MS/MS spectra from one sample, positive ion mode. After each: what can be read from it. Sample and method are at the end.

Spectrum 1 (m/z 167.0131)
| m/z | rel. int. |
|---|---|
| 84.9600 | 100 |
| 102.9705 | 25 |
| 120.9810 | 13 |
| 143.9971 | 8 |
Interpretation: Reads as inorganic or metal-containing ion. Elutes at 1.7 min.

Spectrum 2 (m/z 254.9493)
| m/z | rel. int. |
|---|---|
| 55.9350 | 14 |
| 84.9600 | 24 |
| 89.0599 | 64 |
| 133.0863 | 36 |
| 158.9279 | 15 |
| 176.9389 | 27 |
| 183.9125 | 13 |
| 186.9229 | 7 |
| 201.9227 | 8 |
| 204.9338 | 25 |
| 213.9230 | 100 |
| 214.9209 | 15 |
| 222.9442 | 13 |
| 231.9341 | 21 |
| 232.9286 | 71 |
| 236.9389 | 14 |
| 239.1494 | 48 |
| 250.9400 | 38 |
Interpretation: Reads as inorganic or metal-containing ion. Elutes at 1.8 min.

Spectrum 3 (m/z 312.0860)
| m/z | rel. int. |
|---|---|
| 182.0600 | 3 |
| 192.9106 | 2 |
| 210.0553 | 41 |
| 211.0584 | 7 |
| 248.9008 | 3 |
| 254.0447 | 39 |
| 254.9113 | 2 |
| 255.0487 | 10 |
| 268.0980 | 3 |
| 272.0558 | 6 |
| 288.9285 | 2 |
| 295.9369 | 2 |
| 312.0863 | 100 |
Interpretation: Best ion formula, uncertain: C17H14NO5+. Elutes at 1.8 min.
Peak formulas, by exact mass: m/z 312.0863 precursor; m/z 272.0558 C14H10NO5+ (loss of C3H4); m/z 268.0980 C16H14NO3+ (loss of CO2); m/z 254.0447 C14H8NO4+ (loss of C3H6O); m/z 210.0553 C13H8NO2+; m/z 182.0600 C12H8NO+
Candidates for C17H13NO5 [M+H]+, with the chance of each: 0.13 CC1(C)OC(=O)C(=Cc2cc3[nH]c4ccccc4c3o2)C(=O)O1 (in silico); 0.87 not listed

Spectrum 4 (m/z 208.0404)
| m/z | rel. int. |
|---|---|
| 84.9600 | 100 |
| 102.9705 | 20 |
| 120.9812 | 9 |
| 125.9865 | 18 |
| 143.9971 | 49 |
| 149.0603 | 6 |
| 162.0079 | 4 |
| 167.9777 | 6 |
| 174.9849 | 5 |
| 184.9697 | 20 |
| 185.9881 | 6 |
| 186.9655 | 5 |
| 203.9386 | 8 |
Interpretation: Probably not a sample metabolite as such: calcium adduct ion, CaC7H10N3O2+. Elutes at 1.8 min.

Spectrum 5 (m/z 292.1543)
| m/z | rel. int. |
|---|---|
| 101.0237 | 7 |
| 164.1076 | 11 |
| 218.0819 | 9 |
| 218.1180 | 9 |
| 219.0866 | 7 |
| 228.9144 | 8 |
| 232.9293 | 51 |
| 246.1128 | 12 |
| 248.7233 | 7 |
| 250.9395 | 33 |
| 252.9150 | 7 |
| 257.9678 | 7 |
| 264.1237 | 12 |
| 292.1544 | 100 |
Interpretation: The ion is C16H22NO4+. This ion alone may not settle the call. Elutes at 1.8 min.

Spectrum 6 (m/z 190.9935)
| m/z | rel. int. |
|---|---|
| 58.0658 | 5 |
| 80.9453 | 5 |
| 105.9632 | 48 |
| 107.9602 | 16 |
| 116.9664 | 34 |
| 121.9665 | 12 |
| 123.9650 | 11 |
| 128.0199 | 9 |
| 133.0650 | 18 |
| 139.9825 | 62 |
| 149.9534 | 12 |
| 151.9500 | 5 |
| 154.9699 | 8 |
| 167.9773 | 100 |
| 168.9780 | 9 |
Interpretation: Reads as inorganic or metal-containing ion. Elutes at 1.9 min.

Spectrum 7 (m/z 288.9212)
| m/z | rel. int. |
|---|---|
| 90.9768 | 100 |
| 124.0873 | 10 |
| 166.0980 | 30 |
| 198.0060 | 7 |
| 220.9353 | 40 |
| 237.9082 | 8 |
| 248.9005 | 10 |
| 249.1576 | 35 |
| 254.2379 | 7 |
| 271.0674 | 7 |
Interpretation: Reads as inorganic or metal-containing ion. Elutes at 1.9 min.

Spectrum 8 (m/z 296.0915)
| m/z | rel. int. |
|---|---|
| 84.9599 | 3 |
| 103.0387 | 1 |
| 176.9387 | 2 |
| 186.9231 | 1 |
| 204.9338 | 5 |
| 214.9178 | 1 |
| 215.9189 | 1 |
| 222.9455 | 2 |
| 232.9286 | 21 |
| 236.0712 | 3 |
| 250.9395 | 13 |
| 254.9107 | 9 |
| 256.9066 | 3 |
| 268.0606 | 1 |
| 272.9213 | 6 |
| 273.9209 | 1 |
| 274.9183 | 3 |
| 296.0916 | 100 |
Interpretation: Reads as inorganic or metal-containing ion. Elutes at 1.9 min.

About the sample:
Acquired on: Q Exactive
Preparation in this study: C18 reversed-phase UHPLC, Thermo Q Exactive, positive mode LC-MS/MS.
This injection: material: standard mix; run type: standard; method: C18 RP UHPLC, positive LC-MS/MS, Q Exactive
Project: Kulomo-related molecule 94NPD1
MassIVE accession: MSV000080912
